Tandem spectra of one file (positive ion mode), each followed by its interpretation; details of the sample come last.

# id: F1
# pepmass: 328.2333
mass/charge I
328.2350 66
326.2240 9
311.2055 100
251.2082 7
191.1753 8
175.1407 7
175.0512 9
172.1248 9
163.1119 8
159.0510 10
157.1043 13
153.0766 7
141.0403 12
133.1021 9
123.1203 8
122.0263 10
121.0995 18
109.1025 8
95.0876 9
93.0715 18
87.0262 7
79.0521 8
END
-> Mass differences fit NH3 to 311.2055. Small ions: 95.0876 C7H11+, 93.0715 C7H9+. RT 6.3 min.

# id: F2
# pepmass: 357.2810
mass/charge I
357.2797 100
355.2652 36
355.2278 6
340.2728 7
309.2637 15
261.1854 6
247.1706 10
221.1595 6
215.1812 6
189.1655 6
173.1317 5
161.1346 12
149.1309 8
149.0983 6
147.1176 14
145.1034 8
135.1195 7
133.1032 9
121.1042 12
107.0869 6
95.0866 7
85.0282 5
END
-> Tentative composition C24H37O2+. Estimated probability 0.83. RT 6.3 min.
Peaks: 357.2797 C24H37O2+ (precursor); 309.2637 C23H33+ (CH4O2 lost); 261.1854 C17H25O2+ (C7H12 lost); 247.1706 C16H23O2+; 215.1812 C16H23+; 189.1655 C14H21+; 173.1317 C13H17+; 161.1346 C12H17+; 149.0983 C10H13O+; 147.1176 C11H15+; 145.1034 C11H13+; 135.1195 C10H15+; 133.1032 C10H13+; 107.0869 C8H11+; 95.0866 C7H11+; 85.0282 C4H5O2+

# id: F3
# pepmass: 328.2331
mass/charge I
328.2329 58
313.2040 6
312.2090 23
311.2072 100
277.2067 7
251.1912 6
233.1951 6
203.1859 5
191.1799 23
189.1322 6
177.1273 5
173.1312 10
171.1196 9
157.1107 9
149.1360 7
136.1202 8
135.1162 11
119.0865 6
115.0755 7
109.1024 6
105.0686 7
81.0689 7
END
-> Mass differences fit NH3 to 311.2072. RT 6.3 min.

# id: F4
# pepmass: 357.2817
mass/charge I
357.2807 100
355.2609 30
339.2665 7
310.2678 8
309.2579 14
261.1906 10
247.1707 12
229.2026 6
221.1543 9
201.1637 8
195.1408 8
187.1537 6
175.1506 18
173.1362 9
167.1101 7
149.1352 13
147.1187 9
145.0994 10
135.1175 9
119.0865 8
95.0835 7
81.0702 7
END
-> Composition C24H37O2+; not identified further. Likely class: Steroids and steroid derivatives. Estimated probability 0.91. RT 6.3 min.
Peaks: 357.2807 C24H37O2+ (precursor); 309.2579 C23H33+ (CH4O2 lost); 247.1707 C16H23O2+; 221.1543 C14H21O2+; 201.1637 C15H21+; 195.1408 C12H19O2+; 175.1506 C13H19+; 149.1352 C11H17+; 147.1187 C11H15+; 135.1175 C10H15+; 119.0865 C9H11+; 81.0702 C6H9+

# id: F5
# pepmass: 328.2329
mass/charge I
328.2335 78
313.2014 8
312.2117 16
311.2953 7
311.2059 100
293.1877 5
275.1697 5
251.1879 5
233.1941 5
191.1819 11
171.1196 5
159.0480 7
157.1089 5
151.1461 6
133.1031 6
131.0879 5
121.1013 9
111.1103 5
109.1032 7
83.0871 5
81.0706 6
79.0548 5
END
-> Mass differences fit NH3 to 311.2059. Small ions: 109.1032 C8H13+. Tentative formulas, best first: C18H34NO2S+ (75% of fragment height). RT 6.3 min.

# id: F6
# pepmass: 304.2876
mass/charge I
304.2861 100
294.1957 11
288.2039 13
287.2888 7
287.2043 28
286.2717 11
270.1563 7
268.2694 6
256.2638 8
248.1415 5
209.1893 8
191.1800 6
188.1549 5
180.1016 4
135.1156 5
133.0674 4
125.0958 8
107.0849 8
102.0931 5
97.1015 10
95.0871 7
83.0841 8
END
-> Tentative composition C17H38NO3+. This scan alone may not settle the call. RT 6.3 min.

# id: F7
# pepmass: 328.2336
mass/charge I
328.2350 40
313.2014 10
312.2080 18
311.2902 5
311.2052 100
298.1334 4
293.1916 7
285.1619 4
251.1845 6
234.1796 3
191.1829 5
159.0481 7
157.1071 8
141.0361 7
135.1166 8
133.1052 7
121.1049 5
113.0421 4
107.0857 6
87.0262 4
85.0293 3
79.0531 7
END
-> Tentative composition C14H34NO7+. This spectrum alone may not be enough to confirm it. Estimated probability 0.62. RT 6.3 min.
Chance of each structure for C14H30O7 [M+NH4]+: CCOCCOCCOCCOCCOCCOCCO (0.20); none of these (0.80)
Peaks: 328.2350 C14H34NO7+ (precursor); 311.2052 C14H31O7+ (NH3 lost); 251.1845 C12H27O5+ (C2H7NO2 lost); 135.1166 C10H15+; 107.0857 C8H11+; 79.0531 C6H7+

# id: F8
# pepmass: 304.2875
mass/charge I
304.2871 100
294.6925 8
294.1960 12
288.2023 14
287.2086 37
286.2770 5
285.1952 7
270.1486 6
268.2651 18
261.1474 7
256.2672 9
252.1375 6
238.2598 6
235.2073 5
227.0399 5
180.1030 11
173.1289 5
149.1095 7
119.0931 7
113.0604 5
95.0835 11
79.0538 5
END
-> Tentative composition C17H38NO3+. This scan alone may not settle the call. RT 6.3 min.

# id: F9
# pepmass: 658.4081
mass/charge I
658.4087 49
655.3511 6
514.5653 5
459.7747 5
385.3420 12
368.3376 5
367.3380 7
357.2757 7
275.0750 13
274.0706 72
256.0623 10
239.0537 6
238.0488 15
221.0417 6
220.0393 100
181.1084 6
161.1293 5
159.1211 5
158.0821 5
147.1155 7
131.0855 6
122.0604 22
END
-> Tentative formulas, best first: C36H56N3O8+ (87% of fragment height). RT 6.3 min.

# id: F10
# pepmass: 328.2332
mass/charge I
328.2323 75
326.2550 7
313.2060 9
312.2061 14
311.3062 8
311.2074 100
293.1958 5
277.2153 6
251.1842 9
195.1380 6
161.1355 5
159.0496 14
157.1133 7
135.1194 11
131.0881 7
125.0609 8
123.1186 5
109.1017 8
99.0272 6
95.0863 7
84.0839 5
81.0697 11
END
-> Mass differences fit NH3 to 311.2074. Small ions: 135.1194 C10H15+, 123.1186 C9H15+. Tentative formulas, best first: C18H34NO2S+ (78% of fragment height). RT 6.4 min.

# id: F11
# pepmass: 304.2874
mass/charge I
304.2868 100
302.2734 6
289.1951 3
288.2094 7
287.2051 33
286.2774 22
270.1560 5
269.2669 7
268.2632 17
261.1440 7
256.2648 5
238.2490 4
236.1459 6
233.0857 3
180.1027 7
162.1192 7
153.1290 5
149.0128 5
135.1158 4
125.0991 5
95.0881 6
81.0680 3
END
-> Tentative composition C17H38NO3+. This scan alone may not settle the call. RT 6.4 min.

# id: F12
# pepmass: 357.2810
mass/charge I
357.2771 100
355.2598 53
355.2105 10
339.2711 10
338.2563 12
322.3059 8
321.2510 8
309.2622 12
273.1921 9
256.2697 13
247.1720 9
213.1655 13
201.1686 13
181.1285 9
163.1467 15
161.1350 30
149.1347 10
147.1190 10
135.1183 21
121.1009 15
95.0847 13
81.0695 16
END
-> Tentative composition C24H37O2+. RT 6.4 min.

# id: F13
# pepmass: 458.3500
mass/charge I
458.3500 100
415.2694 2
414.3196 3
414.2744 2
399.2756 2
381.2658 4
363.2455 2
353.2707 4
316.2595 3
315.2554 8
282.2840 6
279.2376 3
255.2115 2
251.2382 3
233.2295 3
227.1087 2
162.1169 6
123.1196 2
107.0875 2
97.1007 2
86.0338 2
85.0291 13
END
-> Tentative composition C25H48NO6+. This scan alone may not settle the call. Estimated probability 0.68. RT 6.4 min.
Peaks: 458.3500 C25H48NO6+ (precursor); 414.3196 C23H44NO5+ (C2H4O lost); 399.2756 C22H39O6+ (C3H9N lost); 381.2658 C22H37O5+ (C3H11NO lost); 353.2707 C21H37O4+; 315.2554 C18H35O4+; 282.2840 C18H36NO+; 251.2382 C17H31O+; 233.2295 C17H29+; 227.1087 C15H15O2+; 123.1196 C9H15+; 107.0875 C8H11+; 97.1007 C7H13+; 85.0291 C4H5O2+

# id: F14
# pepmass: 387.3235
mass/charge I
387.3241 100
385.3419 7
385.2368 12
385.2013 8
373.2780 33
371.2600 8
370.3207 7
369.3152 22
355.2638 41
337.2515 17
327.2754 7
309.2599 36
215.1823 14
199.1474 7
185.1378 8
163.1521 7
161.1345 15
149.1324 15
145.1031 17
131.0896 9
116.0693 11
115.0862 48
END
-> [M+H]+ of C21H42N2O4; a weak lead is 3-hydroxyhexadecanoyl ornithine, CCCCCCCCCCCCCC(O)CC(=O)NC(CCCN)C(=O)O or something close to it. RT 6.4 min.

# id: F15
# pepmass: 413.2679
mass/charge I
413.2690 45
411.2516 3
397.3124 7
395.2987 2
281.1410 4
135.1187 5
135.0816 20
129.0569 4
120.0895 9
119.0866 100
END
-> [M+Na]+ of C24H38O4; a weak lead is 7alpha-hydroxy-3-oxo-5beta-cholan-24-oate, CC(CCC(=O)O)C1CCC2C3C(O)CC4CC(=O)CCC4(C)C3CCC12C or something close to it. Estimated probability 0.54. RT 6.4 min.
Chance of each structure for C24H38O4 [M+Na]+: 7alpha-hydroxy-3-oxo-5beta-cholan-24-oate, CC(CCC(=O)O)C1CCC2C3C(O)CC4CC(=O)CCC4(C)C3CCC12C (0.25); CC(CCC(=O)O)C1CCC2C3CC(=O)C4CC(O)CCC4(C)C3CCC12C (0.17); Apocholic acid, CC(CCC(=O)O)C1CCC2=C3CCC4CC(O)CCC4(C)C3CC(O)C21C (0.13); 3beta-Hydroxy-11-oxo-5beta-cholan-24-oic Acid, CC(CCC(=O)O)C1CCC2C3CCC4CC(O)CCC4(C)C3C(=O)CC12C (0.07); none of these (0.38)
Peaks: 413.2690 C24H38NaO4+ (precursor); 135.1187 C10H15+; 135.0816 C9H11O+; 119.0866 C9H11+

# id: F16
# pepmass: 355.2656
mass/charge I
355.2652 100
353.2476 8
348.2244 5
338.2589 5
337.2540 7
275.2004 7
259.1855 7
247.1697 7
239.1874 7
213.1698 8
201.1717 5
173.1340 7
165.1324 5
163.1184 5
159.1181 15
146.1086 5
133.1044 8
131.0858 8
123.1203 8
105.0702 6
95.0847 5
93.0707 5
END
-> Tentative composition C24H35O2+. RT 6.5 min.

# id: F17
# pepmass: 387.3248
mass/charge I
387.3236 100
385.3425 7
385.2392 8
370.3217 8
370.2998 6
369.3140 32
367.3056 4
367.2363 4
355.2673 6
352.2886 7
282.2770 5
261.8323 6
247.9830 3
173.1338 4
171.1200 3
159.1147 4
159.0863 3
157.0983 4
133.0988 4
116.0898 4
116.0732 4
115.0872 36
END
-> Tentative composition C21H43N2O4+. Estimated probability 0.59. RT 6.5 min.
Peaks: 387.3236 C21H43N2O4+ (precursor); 370.2998 C21H40NO4+ (NH3 lost); 369.3140 C21H41N2O3+ (H2O lost); 352.2886 C21H38NO3+ (H2O + NH3 lost); 173.1338 C13H17+; 171.1200 C13H15+; 159.1147 C7H15N2O2+; 157.0983 C7H13N2O2+; 133.0988 C5H13N2O2+; 116.0732 C5H10NO2+; 115.0872 C5H11N2O+

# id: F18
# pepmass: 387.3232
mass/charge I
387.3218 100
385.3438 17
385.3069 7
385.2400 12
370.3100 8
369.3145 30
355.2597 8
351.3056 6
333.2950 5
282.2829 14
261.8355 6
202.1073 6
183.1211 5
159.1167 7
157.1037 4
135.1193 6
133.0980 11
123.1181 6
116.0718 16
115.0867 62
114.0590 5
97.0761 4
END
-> [M+H]+ of C21H42N2O4; a weak lead is 3-hydroxyhexadecanoyl ornithine, CCCCCCCCCCCCCC(O)CC(=O)NC(CCCN)C(=O)O or something close to it. Estimated probability 0.58. RT 6.5 min.
Chance of each structure for C21H42N2O4 [M+H]+: CCCCCCCCCCCCCC(O)CC(=O)NCCCC(N)C(=O)O (in silico) (0.11); 3-hydroxyhexadecanoyl ornithine, CCCCCCCCCCCCCC(O)CC(=O)NC(CCCN)C(=O)O (0.10); CCCCCCCCCCCCC(O)CC(=O)NCCCCC(N)C(=O)O (in silico) (0.04); none of these (0.75)
Peaks: 387.3218 C21H43N2O4+ (precursor); 369.3145 C21H41N2O3+ (H2O lost); 351.3056 C21H39N2O2+ (2 H2O lost); 333.2950 C21H37N2O+ (3 H2O lost); 282.2829 C18H36NO+; 202.1073 C9H16NO4+; 159.1167 C12H15+; 157.1037 C12H13+; 135.1193 C10H15+; 133.0980 C5H13N2O2+; 123.1181 C9H15+; 116.0718 C5H10NO2+; 115.0867 C5H11N2O+; 97.0761 C5H9N2+

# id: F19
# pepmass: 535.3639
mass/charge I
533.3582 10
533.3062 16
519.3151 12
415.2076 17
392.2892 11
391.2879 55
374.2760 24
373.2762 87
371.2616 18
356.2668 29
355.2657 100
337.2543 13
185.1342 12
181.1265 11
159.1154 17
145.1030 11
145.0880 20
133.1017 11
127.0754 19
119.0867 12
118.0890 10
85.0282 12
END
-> Tentative composition C31H51O7+. Estimated probability 0.61. RT 6.5 min.
Peaks: 391.2879 C24H39O4+; 373.2762 C24H37O3+; 371.2616 C24H35O3+; 355.2657 C24H35O2+; 185.1342 C14H17+; 145.1030 C11H13+; 145.0880 C7H13O3+; 133.1017 C10H13+; 127.0754 C7H11O2+; 119.0867 C9H11+; 85.0282 C4H5O2+

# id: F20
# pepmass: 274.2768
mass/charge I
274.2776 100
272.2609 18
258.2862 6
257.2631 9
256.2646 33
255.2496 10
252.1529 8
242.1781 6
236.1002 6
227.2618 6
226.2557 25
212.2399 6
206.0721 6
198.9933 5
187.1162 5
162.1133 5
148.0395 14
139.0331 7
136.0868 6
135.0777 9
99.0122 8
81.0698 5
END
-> Tentative composition C16H36NO2+. RT 6.6 min.

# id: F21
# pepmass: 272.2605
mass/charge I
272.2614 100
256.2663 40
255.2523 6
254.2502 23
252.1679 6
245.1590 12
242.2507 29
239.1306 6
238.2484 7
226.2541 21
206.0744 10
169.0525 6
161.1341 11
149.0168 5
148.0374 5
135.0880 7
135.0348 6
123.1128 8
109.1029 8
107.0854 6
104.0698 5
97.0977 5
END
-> Composition C16H34NO2+; not identified further. RT 6.6 min.

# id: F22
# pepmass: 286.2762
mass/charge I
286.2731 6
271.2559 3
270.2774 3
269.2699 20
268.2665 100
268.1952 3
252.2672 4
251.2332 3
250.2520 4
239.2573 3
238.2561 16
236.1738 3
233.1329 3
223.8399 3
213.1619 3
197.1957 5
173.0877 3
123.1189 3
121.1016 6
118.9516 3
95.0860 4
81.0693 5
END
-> [M+H]+ of C17H35NO2; a weak lead is 1-aminoheptadec-3-ene-1,2-diol, CCCCCCCCCCCCCC=CC(O)C(N)O or something close to it. Estimated probability 0.51. RT 6.6 min.
Peaks: 286.2731 C17H36NO2+ (precursor); 268.2665 C17H34NO+ (H2O lost); 238.2561 C16H32N+ (CH4O2 lost); 121.1016 C9H13+; 81.0693 C6H9+

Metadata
Sample origin: Mus musculus
MS platform: maXis
Preparation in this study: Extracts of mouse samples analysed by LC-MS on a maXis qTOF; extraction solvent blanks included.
Genotype: Cd8a knockout
Model: MUP-uPA
Study: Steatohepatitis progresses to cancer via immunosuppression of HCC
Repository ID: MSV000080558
